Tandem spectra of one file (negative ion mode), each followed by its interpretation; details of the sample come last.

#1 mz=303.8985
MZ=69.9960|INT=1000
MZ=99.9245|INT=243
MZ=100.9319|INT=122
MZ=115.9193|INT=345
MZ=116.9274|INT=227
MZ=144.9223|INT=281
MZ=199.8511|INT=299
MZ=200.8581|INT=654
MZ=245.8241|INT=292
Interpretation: Reads as inorganic or metal-containing ion. Observed at 20.3 min. Collision energy 21.5.

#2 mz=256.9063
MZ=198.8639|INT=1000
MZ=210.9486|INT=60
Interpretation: Reads as inorganic or metal-containing ion. A better scan would help confirm this. Observed at 20.3 min. Collision energy 21.5.

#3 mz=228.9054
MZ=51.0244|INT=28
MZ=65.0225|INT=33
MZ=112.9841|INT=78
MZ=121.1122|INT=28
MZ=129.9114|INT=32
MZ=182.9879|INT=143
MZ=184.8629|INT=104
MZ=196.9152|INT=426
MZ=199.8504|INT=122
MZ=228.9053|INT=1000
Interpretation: Reads as inorganic or metal-containing ion. Observed at 20.3 min. Collision energy 21.5.

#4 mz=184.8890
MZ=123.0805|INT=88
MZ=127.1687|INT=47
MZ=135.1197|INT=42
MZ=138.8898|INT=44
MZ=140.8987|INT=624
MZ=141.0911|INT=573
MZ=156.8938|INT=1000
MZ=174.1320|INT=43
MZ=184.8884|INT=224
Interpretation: Mass differences fit CO to 156.8938, CO2 to 140.8987. Observed at 20.3 min. Collision energy 21.5.

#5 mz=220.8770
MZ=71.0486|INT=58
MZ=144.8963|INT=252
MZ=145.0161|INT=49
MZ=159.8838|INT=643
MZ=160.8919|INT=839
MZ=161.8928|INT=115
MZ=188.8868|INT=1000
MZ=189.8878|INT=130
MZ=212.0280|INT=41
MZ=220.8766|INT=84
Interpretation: Reads as inorganic or metal-containing ion. Observed at 20.3 min. Collision energy 21.5.

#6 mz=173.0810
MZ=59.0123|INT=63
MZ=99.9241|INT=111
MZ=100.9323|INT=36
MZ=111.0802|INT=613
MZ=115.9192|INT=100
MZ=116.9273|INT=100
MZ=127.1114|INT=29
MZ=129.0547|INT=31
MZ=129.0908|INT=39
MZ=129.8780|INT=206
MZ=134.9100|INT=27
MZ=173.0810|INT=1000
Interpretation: Reads as inorganic or metal-containing ion. A better scan would help confirm this. Observed at 20.3 min. Collision energy 21.5.

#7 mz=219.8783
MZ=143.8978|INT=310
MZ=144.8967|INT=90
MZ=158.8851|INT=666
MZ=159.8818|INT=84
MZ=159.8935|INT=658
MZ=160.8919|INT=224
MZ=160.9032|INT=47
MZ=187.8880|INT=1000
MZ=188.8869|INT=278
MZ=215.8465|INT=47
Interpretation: Reads as inorganic or metal-containing ion. Observed at 20.3 min. Collision energy 21.5.

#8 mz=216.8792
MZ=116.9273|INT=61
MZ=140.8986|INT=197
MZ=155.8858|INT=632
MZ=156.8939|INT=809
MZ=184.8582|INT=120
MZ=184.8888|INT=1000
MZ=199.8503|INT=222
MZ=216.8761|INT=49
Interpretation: Reads as inorganic or metal-containing ion. Observed at 20.3 min. Collision energy 21.5.

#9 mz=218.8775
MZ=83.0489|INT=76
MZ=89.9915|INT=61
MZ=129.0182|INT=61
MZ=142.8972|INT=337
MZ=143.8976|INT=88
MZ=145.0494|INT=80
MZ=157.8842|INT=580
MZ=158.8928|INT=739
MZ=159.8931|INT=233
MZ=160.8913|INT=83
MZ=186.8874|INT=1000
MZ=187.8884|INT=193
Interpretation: Reads as inorganic or metal-containing ion. Observed at 20.3 min. Collision energy 21.5.

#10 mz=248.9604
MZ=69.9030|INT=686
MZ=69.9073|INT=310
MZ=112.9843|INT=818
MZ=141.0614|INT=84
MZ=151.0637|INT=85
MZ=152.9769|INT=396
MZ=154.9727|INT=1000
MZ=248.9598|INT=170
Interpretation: Reads as inorganic or metal-containing ion. Observed at 20.3 min. Collision energy 21.5.

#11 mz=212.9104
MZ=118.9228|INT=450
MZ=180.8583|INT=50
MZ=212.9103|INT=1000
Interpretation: Reads as inorganic or metal-containing ion. Observed at 20.3 min. Collision energy 21.5.

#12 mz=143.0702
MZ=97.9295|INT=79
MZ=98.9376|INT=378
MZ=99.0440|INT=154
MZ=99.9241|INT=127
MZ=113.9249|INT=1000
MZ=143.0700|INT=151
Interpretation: Reads as inorganic or metal-containing ion. The spectrum may be mixed. Observed at 20.4 min. Collision energy 21.5.

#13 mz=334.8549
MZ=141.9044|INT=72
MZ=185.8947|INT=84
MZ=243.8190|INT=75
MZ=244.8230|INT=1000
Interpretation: Reads as inorganic or metal-containing ion. Observed at 20.4 min. Collision energy 21.5.

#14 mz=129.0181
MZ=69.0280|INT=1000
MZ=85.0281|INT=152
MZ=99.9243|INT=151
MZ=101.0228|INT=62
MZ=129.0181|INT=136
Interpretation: Reads as inorganic or metal-containing ion. A better scan would help confirm this. The spectrum may be mixed. Observed at 20.4 min. Collision energy 21.5.

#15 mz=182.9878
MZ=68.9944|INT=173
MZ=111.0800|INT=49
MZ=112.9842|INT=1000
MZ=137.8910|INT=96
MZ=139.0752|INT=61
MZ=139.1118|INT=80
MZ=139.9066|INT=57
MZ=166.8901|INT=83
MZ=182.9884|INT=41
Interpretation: Reads as inorganic or metal-containing ion. Observed at 20.4 min. Collision energy 21.5.

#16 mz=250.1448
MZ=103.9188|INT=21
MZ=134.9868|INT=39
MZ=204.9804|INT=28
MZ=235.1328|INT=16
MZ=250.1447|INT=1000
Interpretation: Reads as inorganic or metal-containing ion. A better scan would help confirm this. Observed at 20.4 min. Collision energy 21.5.

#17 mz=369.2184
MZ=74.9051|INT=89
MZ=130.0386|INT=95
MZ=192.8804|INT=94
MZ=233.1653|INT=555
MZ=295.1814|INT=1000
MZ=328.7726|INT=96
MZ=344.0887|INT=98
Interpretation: Best ion formula, uncertain: C22H29N2O3-. A better scan would help confirm this. Observed at 20.4 min. Collision energy 21.5.

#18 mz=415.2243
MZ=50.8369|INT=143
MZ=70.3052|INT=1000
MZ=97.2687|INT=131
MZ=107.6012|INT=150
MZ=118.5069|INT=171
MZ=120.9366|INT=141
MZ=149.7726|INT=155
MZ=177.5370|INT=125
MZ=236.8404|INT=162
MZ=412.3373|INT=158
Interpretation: Best ion formula, uncertain: C23H31N2O5-. Another ion of the same compound would help confirm this. Some main peaks are unassigned, so the spectrum may be mixed. Observed at 20.4 min. Collision energy 21.5.

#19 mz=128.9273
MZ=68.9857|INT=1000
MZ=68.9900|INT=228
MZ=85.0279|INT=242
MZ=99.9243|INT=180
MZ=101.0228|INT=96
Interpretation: Reads as inorganic or metal-containing ion. A better scan would help confirm this. The spectrum may be mixed. Observed at 20.4 min. Collision energy 21.5.

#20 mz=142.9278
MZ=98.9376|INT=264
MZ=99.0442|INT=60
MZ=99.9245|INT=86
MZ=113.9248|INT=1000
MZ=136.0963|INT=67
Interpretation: Reads as inorganic or metal-containing ion. Observed at 20.5 min. Collision energy 21.5.

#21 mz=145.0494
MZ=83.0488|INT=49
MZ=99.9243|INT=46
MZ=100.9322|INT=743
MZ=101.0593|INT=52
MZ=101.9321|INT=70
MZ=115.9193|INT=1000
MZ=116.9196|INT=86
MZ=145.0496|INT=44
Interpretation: Reads as inorganic or metal-containing ion. The spectrum may be mixed. Observed at 20.5 min. Collision energy 21.5.

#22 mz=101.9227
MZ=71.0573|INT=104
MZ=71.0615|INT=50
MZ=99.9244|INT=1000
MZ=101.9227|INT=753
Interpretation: Reads as inorganic or metal-containing ion. The spectrum may be mixed. Observed at 20.5 min. Collision energy 21.5.

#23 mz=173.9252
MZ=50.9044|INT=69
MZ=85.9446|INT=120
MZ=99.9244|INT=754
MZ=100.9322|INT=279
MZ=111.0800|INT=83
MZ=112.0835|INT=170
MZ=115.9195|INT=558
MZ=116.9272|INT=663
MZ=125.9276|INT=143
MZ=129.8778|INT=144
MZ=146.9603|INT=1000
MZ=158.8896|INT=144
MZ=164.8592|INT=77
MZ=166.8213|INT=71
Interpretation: Reads as inorganic or metal-containing ion. Observed at 20.5 min. Collision energy 21.5.

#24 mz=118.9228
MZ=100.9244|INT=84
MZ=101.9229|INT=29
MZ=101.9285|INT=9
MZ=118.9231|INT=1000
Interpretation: Reads as inorganic or metal-containing ion. The spectrum may be mixed. Observed at 20.5 min. Collision energy 21.5.

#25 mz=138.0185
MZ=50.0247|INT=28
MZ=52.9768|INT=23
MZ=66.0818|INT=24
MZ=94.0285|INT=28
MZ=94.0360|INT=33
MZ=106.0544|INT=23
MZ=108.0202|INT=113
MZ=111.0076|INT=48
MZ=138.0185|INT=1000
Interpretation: Reads as inorganic or metal-containing ion. A better scan would help confirm this. Observed at 20.5 min. Collision energy 21.5.

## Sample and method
Sample origin: Solanum lycopersicum
Mass spectrometer: Thermo Q Exactive Plus Orbitrap
Extract: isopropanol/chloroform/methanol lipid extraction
Method: C30 reversed phase, negative mode
Material: roots
Treatment: control (no waterlogging)
Strain: Moneymaker
Dataset: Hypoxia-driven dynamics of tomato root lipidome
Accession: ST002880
